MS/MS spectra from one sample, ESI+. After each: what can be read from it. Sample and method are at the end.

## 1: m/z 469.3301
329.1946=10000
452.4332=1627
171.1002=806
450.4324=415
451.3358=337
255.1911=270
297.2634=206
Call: Tentative composition C28H46NaO4+. This scan alone may not settle the call. Much of the strong signal is not assigned to this ion. Observed at 943 s.

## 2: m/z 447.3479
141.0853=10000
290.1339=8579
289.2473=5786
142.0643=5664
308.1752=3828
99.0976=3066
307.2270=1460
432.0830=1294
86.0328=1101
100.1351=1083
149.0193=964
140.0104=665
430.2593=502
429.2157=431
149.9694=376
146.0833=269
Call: Tentative composition C28H47O4+. Much of the strong signal is not assigned to this ion. Observed at 949 s.

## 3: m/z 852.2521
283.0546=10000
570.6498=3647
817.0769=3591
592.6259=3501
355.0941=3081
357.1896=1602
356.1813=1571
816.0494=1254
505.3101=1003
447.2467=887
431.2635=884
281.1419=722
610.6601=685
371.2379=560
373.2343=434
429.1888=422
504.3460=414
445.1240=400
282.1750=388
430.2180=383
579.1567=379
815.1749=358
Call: Tentative composition C45H42NO16+. Observed at 951 s.

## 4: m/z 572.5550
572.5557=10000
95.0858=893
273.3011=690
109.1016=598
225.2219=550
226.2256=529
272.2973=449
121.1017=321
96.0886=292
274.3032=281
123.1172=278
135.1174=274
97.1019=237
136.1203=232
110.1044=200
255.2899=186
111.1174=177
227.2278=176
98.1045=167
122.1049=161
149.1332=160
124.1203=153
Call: Low-mass fragments fit 149.1332 C11H17+, 135.1174 C10H15+, 123.1172 C9H15+, 121.1017 C9H13+, 111.1174 C8H15+, 109.1016 C8H13+, 97.1019 C7H13+, 95.0858 C7H11+. Observed at 952 s.

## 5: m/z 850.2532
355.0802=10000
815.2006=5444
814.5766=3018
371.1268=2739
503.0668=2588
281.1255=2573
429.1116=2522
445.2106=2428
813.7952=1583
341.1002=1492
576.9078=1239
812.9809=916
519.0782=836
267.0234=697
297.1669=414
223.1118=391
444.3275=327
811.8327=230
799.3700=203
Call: Reads as siloxane background ion. This scan alone may not settle the call. (p = 0.93). Observed at 953 s.

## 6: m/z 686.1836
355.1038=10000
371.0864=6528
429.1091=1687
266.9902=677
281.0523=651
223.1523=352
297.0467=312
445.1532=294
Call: Reads as siloxane background ion. This scan alone may not settle the call. (p = 0.93). Observed at 969 s.

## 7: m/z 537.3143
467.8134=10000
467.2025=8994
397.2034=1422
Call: Tentative composition C33H46O4P+. This scan alone may not settle the call. Much of the strong signal is not assigned to this ion. Observed at 969 s.

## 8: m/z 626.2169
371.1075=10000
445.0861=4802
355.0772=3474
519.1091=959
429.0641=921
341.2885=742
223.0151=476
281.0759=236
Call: Reads as siloxane background ion. This scan alone may not settle the call. (p = 0.93). Observed at 979 s.

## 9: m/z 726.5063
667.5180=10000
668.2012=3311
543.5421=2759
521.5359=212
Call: Tentative composition C38H74NNaO8P+. This scan alone may not settle the call. Observed at 984 s.

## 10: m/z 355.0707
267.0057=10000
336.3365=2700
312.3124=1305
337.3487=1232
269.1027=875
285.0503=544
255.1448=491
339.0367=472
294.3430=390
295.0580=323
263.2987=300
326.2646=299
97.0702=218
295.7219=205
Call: Reads as siloxane background ion. This scan alone may not settle the call. (p = 0.93). Observed at 987 s.

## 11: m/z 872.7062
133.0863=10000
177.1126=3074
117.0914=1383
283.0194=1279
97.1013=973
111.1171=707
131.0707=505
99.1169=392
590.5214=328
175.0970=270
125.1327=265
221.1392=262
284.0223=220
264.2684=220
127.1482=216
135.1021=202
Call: Low-mass fragments fit 133.0863 C6H13O3+, 131.0707 C6H11O3+, 117.0914 C6H13O2+, 111.1171 C8H15+, 97.1013 C7H13+. Possible markers: 133.0863 (polyethylene glycol unit). Observed at 993 s.

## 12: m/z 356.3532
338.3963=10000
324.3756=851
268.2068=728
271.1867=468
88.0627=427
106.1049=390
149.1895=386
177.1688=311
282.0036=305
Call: Tentative composition C22H46NO2+. Much of the strong signal is not assigned to this ion. Observed at 1004 s.

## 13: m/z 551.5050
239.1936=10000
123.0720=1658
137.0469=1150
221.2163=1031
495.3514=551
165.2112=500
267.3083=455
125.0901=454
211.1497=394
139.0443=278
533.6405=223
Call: Ion formula C35H67O4+; adduct and structure open. This scan alone may not settle the call. Much of the strong signal is not assigned to this ion. Observed at 1006 s.

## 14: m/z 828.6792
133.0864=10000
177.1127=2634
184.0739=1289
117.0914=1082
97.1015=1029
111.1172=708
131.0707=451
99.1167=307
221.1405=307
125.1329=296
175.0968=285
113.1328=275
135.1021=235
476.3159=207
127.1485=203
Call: Low-mass fragments fit 133.0864 C6H13O3+, 117.0914 C6H13O2+, 111.1172 C8H15+, 97.1015 C7H13+. Possible markers: 133.0864 (polyethylene glycol unit). Observed at 1008 s.

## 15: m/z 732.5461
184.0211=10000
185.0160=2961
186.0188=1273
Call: Candidate ion formulas, none certain: C40H80NO6P2+ 0.30. Observed at 1011 s.

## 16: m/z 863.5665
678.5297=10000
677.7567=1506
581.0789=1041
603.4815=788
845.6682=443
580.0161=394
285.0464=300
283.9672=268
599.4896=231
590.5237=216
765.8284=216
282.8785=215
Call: A weak lead: PI 36:2, C45H83O13P, [M+H]+. Another ion of the same compound would help confirm this. (p = 0.63). Observed at 1024 s.

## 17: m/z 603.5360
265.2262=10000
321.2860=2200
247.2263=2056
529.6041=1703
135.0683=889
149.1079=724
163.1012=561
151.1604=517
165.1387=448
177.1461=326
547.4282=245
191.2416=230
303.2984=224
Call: Tentative composition C39H71O4+. Much of the strong signal is not assigned to this ion. Observed at 1025 s.

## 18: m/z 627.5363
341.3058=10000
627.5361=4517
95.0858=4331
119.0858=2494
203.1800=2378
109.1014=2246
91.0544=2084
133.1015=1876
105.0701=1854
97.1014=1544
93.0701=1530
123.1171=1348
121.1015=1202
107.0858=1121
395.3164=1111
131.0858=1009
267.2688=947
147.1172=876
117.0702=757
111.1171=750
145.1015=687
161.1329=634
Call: Tentative composition C41H71O4+. Observed at 1028 s.
Peaks: m/z 91.0544 C7H7+; m/z 93.0701 C7H9+; m/z 95.0858 C7H11+; m/z 97.1014 C7H13+; m/z 105.0701 C8H9+; m/z 107.0858 C8H11+; m/z 109.1014 C8H13+; m/z 111.1171 C8H15+; m/z 117.0702 C9H9+; m/z 119.0858 C9H11+; m/z 121.1015 C9H13+; m/z 123.1171 C9H15+; m/z 131.0858 C10H11+; m/z 133.1015 C10H13+; m/z 145.1015 C11H13+; m/z 147.1172 C11H15+; m/z 161.1329 C12H17+; m/z 203.1800 C15H23+; m/z 267.2688 C18H35O+; m/z 341.3058 C21H41O3+; m/z 395.3164 C24H43O4+; m/z 627.5361 C41H71O4+ precursor

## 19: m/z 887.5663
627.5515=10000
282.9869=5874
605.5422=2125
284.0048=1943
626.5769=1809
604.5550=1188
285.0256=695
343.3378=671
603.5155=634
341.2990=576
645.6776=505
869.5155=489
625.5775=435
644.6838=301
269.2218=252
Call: Probably PI 38:4, C47H83O13P, as [M+H]+. This scan alone may not settle the call. (p = 0.71). Observed at 1030 s.
Peaks: m/z 285.0256 C11H9O9+; m/z 343.3378 C25H43+; m/z 625.5775 C39H77O5+

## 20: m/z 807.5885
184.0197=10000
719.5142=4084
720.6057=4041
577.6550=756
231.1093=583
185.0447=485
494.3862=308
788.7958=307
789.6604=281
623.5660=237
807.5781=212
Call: A weak lead: PC 34:2;O2, C42H80NO10P, [M+NH4]+. This scan alone may not settle the call. (p = 0.69). Observed at 1036 s.
Peaks: m/z 185.0447 C8H9O5+; m/z 719.5142 C41H72N2O6P+ loss of CH12O4

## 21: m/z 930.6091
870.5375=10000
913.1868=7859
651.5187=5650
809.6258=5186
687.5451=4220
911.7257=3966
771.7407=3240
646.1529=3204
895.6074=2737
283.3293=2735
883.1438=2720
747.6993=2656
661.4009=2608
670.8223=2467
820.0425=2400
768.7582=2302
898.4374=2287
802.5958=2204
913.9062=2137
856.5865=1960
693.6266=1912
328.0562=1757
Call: Tentative composition C49H89NO13P+. Observed at 1048 s.

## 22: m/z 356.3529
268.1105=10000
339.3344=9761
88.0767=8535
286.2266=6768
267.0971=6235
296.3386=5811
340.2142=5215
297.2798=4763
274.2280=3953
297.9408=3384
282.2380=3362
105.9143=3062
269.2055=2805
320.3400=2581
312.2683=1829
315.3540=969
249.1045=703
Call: Ion formula C22H46NO2+; adduct and structure open. Much of the strong signal is not assigned to this ion. Observed at 1050 s.

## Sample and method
Source: Homo sapiens
Mass spectrometer: LTQ Orbitrap Velos
Study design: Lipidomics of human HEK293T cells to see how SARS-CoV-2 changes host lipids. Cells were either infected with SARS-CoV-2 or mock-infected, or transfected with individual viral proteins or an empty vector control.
Treatment: GFP plasmid
Strain: HEK293T
Time: 48 h
Material: cells
Project: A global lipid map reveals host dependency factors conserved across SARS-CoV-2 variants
